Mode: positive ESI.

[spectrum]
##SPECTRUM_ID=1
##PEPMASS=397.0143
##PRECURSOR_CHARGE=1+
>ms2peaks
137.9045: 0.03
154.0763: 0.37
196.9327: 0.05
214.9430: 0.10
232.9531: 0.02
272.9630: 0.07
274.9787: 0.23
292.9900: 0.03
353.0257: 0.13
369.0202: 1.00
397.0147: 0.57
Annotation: Precursor loses CO to 369.0202, CO2 to 353.0257. Candidate ion formulas, none certain: C19H14BrN2O3+ (94% of fragment height). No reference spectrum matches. Retention time: 6.3 min.

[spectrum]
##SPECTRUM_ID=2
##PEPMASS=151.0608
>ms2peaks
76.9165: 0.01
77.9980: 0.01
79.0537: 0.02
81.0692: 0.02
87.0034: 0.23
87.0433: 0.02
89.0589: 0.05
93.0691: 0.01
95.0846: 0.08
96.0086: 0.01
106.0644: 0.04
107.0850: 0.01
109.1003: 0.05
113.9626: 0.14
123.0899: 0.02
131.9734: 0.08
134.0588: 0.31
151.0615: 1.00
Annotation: Low-mass fragments fit 106.0644 C7H8N+, 89.0589 C4H9O2+, 87.0433 C4H7O2+, 81.0692 C6H9+, 79.0537 C6H7+. No confident formula. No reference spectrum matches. Retention time: 6.3 min.

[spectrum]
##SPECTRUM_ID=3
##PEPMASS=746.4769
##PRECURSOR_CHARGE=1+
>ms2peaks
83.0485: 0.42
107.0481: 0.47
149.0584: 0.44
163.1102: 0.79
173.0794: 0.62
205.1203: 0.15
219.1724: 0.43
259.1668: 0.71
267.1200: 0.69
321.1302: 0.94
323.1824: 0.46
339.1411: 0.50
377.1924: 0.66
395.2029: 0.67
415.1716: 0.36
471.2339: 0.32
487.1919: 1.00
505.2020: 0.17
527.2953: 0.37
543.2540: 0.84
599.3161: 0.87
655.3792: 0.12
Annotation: Likely formula C42H64O10 ([M+NH4]+, ion C42H68NO10+). Confidence 0.88. Retention time: 6.4 min.
Possible structures for C42H64O10 [M+NH4]+ (probability): CC(C)(C)c1cc(CCC(=O)OCC(CO)(COC(=O)CCO)COC(=O)CCc2cc(C(C)(C)C)c(O)c(C(C)(C)C)c2)cc(C(C)(C)C)c1O (in silico), p=0.06; CC(C)(C)c1cc(CCC(=O)OCC(CO)(COCCC(=O)O)COC(=O)CCc2cc(C(C)(C)C)c(O)c(C(C)(C)C)c2)cc(C(C)(C)C)c1O (in silico), p=0.06; something else, p=0.88
Peaks: 527.2953 = C31H43O7+; 505.2020 = C26H33O10+; 471.2339 = C27H35O7+; 415.1716 = C23H27O7+; 395.2029 = C21H31O7+; 377.1924 = C21H29O6+; 339.1411 = C17H23O7+; 323.1824 = C18H27O5+; 321.1302 = C17H21O6+; 267.1200 = C14H19O5+; 259.1668 = C17H23O2+; 219.1724 = C15H23O+; 205.1203 = C13H17O2+; 173.0794 = C8H13O4+; 163.1102 = C11H15O+; 149.0584 = C9H9O2+; 107.0481 = C7H7O+; 83.0485 = C5H7O+

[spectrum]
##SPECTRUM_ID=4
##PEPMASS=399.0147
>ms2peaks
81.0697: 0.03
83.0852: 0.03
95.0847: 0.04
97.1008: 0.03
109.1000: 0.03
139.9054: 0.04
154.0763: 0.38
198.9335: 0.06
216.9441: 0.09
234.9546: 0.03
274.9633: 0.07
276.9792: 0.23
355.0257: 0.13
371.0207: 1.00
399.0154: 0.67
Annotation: Precursor loses CO to 371.0207, CO2 to 355.0257. Candidate ion formulas, none certain: C15H16BrN2O6+ (91% of fragment height). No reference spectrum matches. Retention time: 6.4 min.

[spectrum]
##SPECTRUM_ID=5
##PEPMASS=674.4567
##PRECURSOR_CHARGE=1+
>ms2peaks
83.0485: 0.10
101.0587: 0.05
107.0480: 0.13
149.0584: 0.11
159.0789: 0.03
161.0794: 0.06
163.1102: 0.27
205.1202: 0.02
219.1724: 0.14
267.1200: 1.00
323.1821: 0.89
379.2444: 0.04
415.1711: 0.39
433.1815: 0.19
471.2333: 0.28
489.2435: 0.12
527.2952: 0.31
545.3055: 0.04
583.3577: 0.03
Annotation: Likely CC(C)(C)c1cc(CCC(=O)OCC(CO)(CO)COC(=O)CCc2cc(C(C)(C)C)c(O)c(C(C)(C)C)c2)cc(C(C)(C)C)c1O (C39H60O8, [M+NH4]+). Class: Benzene and substituted derivatives. Confidence 0.77. Retention time: 6.4 min.
Possible structures for C39H60O8 [M+NH4]+ (probability): CC(C)(C)c1cc(CCC(=O)OCC(CO)(CO)COC(=O)CCc2cc(C(C)(C)C)c(O)c(C(C)(C)C)c2)cc(C(C)(C)C)c1O, p=0.77; something else, p=0.23
Peaks: 545.3055 = C31H45O8+; 489.2435 = C27H37O8+; 433.1815 = C23H29O8+; 379.2444 = C22H35O5+; 323.1821 = C18H27O5+; 267.1200 = C14H19O5+; 219.1724 = C15H23O+ (*Cc1cc(C(C)(C)C)c(O)c(C(C)(C)C)c1); 163.1102 = C11H15O+; 161.0794 = C7H13O4+; 149.0584 = C9H9O2+; 107.0480 = C7H7O+ hydroxybenzyl; 101.0587 = C5H9O2+; 83.0485 = C5H7O+

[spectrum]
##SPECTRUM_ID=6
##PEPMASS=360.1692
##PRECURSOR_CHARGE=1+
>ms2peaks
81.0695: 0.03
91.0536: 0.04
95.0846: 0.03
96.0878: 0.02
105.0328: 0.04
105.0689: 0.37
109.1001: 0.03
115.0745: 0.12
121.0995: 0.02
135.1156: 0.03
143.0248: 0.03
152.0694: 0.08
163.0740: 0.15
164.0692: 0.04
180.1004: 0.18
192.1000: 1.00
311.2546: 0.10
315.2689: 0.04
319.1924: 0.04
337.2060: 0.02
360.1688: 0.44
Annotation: Candidate ion formulas, none certain: C20H27NO3P+ (82% of fragment height); C21H27ClNO2+ (82% of fragment height). The first would be C20H26NO3P as [M+H]+. If C20H27NO3P+: fragment formulas: 105.0689 C8H9+, 91.0536 C7H7+. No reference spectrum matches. Retention time: 6.5 min.

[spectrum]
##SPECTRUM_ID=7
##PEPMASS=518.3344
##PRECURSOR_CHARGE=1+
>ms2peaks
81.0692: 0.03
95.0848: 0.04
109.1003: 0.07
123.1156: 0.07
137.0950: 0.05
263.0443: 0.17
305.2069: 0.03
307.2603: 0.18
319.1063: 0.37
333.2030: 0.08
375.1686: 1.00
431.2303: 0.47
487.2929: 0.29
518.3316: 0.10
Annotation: Precursor loses CH5N to 487.2929. Low-mass fragments fit 123.1156 C9H15+, 109.1003 C8H13+. Candidate ion formulas, none certain: C30H49NO4P+ (97% of fragment height). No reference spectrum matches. Retention time: 6.5 min.

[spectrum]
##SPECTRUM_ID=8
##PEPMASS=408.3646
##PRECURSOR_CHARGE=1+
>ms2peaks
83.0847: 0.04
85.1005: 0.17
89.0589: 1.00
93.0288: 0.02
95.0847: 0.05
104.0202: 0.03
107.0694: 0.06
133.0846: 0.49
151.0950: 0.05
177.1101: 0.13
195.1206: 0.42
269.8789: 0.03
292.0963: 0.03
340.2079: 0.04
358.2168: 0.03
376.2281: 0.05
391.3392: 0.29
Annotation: [M+NH4]+ of C22H46O5; a weak lead is 2-[2-[2-(2-tetradecoxyethoxy)ethoxy]ethoxy]ethanol, CCCCCCCCCCCCCCOCCOCCOCCOCCO or something close to it. Class: Organooxygen compounds. Confidence 0.68. Retention time: 6.5 min.
Possible structures for C22H46O5 [M+NH4]+ (probability): 2-[2-[2-(2-tetradecoxyethoxy)ethoxy]ethoxy]ethanol, CCCCCCCCCCCCCCOCCOCCOCCOCCO, p=0.68; something else, p=0.32
Peaks: 391.3392 = C22H47O5+ loss of NH3; 195.1206 = C8H19O5+; 151.0950 = C6H15O4+; 107.0694 = C4H11O3+; 95.0847 = C7H11+; 85.1005 = C6H13+; 83.0847 = C6H11+

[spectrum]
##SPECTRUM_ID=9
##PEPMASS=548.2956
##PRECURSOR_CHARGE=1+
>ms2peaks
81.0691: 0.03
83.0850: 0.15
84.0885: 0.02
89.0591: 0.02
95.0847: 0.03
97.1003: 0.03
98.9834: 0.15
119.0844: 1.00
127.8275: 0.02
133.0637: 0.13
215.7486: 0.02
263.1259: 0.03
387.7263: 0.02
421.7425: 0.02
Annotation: Tentative composition C34H38N5O2+. A better scan would help confirm this. Confidence 0.71. Retention time: 6.5 min.
Peaks: 133.0637 = C9H9O+; 119.0844 = C9H11+; 83.0850 = C6H11+

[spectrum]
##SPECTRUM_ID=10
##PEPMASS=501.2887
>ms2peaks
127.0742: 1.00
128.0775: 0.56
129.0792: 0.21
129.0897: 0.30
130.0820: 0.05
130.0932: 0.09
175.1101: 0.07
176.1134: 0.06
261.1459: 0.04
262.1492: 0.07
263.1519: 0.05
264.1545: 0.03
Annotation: Low-mass fragments fit 129.0897 C7H13O2+, 127.0742 C7H11O2+. No confident formula. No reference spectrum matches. Retention time: 6.5 min.

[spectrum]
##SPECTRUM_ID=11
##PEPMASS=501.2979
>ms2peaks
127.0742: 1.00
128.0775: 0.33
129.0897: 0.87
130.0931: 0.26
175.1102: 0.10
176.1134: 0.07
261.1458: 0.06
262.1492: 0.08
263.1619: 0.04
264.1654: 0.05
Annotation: Low-mass fragments fit 129.0897 C7H13O2+, 127.0742 C7H11O2+. No confident formula. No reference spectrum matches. Retention time: 6.5 min.

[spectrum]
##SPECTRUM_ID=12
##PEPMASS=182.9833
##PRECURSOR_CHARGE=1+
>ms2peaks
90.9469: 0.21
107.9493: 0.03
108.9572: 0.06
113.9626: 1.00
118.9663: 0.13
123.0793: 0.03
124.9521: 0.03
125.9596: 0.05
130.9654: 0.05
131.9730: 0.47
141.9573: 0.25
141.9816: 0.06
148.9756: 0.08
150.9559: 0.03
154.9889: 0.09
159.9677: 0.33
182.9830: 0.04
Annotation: Likely inorganic or metal-containing ion. Confidence 0.80. Retention time: 6.6 min.

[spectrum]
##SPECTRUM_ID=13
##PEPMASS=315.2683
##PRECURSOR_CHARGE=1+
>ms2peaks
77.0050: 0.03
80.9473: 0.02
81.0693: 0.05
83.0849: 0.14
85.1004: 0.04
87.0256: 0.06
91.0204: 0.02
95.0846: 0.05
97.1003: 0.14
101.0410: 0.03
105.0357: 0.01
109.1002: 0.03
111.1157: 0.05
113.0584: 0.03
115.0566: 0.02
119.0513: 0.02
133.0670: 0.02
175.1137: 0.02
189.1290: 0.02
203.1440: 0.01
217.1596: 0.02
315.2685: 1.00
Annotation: Likely formula C19H38OS ([M+H]+, ion C19H39OS+). Confidence 0.77. Retention time: 6.6 min.
Peaks: 315.2685 = C19H39OS+ (precursor); 217.1596 = C12H25OS+ loss of C7H14; 203.1440 = C11H23OS+; 189.1290 = C10H21OS+; 175.1137 = C9H19OS+; 133.0670 = C6H13OS+; 119.0513 = C5H11OS+; 115.0566 = C6H11S+; 111.1157 = C8H15+; 109.1002 = C8H13+; 105.0357 = C4H9OS+; 101.0410 = C5H9S+; 97.1003 = C7H13+; 95.0846 = C7H11+; 91.0204 = C3H7OS+; 87.0256 = C4H7S+; 85.1004 = C6H13+; 83.0849 = C6H11+; 81.0693 = C6H9+; 77.0050 = C2H5OS+

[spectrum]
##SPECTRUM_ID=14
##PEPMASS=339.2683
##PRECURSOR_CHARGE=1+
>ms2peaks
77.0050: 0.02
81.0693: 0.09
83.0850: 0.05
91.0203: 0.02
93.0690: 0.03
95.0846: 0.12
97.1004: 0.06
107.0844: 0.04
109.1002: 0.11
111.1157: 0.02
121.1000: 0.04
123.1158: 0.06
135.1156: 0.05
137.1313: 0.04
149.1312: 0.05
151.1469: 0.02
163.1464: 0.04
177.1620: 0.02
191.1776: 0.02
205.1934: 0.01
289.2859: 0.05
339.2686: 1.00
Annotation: Candidate ion formulas, none certain: C21H39OS+ (100% of fragment height). If C21H39OS+: main product ions: 289.2859 C21H37+, 205.1934 C15H25+, 191.1776 C14H23+, 177.1620 C13H21+, 163.1464 C12H19+, 151.1469 C11H19+, 149.1312 C11H17+, 137.1313 C10H17+, 135.1156 C10H15+, 123.1158 C9H15+, 121.1000 C9H13+, 111.1157 C8H15+, 109.1002 C8H13+, 107.0844 C8H11+, 97.1004 C7H13+, 95.0846 C7H11+, 93.0690 C7H9+, 91.0203 C3H7OS+, 83.0850 C6H11+, 81.0693 C6H9+, 77.0050 C2H5OS+. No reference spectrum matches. Retention time: 6.6 min.

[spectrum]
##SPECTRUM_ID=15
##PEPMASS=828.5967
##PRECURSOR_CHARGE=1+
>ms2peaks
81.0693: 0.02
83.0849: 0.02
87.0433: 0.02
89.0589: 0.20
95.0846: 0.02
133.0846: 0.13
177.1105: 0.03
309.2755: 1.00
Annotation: [M+NH4]+ of C42H82O14; a weak lead is CCCCCCCCC=CCCCCCCCC(=O)OCCOCCOCCOCCOCCOCCOCCOCCOCCOCCOCCOCCO or something close to it. Confidence 0.68. Retention time: 6.6 min.
Possible structures for C42H82O14 [M+NH4]+ (probability): CCCCCCCCC=CCCCCCCCC(=O)OCCOCCOCCOCCOCCOCCOCCOCCOCCOCCOCCOCCO, p=0.68; something else, p=0.32
Peaks: 309.2755 = C20H37O2+; 133.0846 = C6H13O3+; 89.0589 = C4H9O2+

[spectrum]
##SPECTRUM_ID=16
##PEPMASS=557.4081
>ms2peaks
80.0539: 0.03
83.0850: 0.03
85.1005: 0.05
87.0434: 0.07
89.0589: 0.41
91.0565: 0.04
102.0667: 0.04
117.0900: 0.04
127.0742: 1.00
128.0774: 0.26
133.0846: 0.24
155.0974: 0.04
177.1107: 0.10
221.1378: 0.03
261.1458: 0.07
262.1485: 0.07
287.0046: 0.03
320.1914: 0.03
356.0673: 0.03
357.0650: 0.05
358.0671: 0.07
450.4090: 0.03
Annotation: Low-mass fragments fit 133.0846 C6H13O3+, 127.0742 C7H11O2+, 89.0589 C4H9O2+, 87.0434 C4H7O2+, 85.1005 C6H13+. No confident formula. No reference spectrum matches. Retention time: 6.7 min.

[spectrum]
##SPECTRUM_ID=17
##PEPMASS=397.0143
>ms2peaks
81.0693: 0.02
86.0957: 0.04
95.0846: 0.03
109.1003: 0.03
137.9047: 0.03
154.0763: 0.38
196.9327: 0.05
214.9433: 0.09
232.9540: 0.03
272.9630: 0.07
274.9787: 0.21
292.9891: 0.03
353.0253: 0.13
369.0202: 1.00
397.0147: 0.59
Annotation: Precursor loses CO to 369.0202, CO2 to 353.0253. Candidate ion formulas, none certain: C19H14BrN2O3+ (92% of fragment height). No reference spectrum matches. Retention time: 6.7 min.

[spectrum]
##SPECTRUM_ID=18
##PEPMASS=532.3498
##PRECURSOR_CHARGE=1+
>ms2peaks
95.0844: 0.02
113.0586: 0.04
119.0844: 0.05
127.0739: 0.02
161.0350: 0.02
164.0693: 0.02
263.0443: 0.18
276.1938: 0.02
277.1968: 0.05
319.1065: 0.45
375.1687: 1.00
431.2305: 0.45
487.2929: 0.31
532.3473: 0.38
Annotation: Tentative composition C31H48NO6+. What was isolated is the M+2 isotope of that ion. Retention time: 6.7 min.

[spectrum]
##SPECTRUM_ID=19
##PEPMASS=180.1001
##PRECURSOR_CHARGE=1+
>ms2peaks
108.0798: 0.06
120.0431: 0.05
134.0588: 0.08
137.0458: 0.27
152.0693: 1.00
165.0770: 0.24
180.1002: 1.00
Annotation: [M+H]+ of C10H13NO2; best candidate, uncertain: ethyl 4-(methylamino)benzoate, CCOC(=O)c1ccc(NC)cc1. Class: Benzene and substituted derivatives. Confidence 0.54. Retention time: 6.7 min.
Possible structures for C10H13NO2 [M+H]+ (probability): ethyl 4-(methylamino)benzoate, CCOC(=O)c1ccc(NC)cc1, p=0.54; something else, p=0.46
Peaks: 180.1002 = C10H14NO2+ (precursor); 165.0770 = C9H11NO2+•; 152.0693 = C8H10NO2+ loss of C2H4; 137.0458 = C7H7NO2+•; 134.0588 = C8H8NO+ loss of C2H6O; 120.0431 = C7H6NO+ loss of C3H8O; 108.0798 = C7H10N+ loss of C3H4O2

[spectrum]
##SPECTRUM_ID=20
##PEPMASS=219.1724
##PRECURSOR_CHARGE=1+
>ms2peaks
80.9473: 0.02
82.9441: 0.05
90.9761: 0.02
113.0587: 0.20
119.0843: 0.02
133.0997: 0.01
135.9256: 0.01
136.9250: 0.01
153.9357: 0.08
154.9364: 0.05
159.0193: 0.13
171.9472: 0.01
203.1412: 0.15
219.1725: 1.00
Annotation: Composition C15H23O+; not identified further. Retention time: 6.8 min.

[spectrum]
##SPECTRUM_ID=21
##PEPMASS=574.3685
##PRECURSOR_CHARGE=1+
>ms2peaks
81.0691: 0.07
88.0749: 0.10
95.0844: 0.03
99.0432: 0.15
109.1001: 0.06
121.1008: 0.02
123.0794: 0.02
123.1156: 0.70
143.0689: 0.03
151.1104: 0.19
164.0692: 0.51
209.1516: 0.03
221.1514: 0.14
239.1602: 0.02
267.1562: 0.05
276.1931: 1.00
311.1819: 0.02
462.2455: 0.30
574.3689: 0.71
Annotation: Likely formula C33H51NO7 ([M+H]+, ion C33H52NO7+). Confidence 0.72. Retention time: 6.8 min.
Peaks: 574.3689 = C33H52NO7+ (precursor); 462.2455 = C25H36NO7+; 276.1931 = C17H26NO2+; 267.1562 = C15H23O4+; 221.1514 = C14H21O2+; 164.0692 = C9H10NO2+; 151.1104 = C10H15O+; 123.1156 = C9H15+; 109.1001 = C8H13+; 99.0432 = C5H7O2+; 88.0749 = C4H10NO+; 81.0691 = C6H9+

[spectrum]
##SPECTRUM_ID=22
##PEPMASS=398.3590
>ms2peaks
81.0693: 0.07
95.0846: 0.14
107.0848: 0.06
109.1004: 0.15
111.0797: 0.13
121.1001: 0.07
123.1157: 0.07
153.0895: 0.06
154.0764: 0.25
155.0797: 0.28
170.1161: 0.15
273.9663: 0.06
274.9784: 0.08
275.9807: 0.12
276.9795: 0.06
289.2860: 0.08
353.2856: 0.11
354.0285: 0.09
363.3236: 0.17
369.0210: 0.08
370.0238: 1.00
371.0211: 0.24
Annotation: Tentative composition C24H48NO3+. Retention time: 6.8 min.

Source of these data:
Sample origin: Homo sapiens
Instrument: Q Exactive
Study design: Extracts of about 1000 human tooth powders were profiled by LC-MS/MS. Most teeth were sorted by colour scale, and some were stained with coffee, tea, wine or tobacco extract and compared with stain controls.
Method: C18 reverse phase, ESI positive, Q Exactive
Material: tooth powder
Clinical group: no disease reported
Extract: methanol-water (1:1)
Study: phase2 1000 teeth
Tags: Teeth, Stains
MassIVE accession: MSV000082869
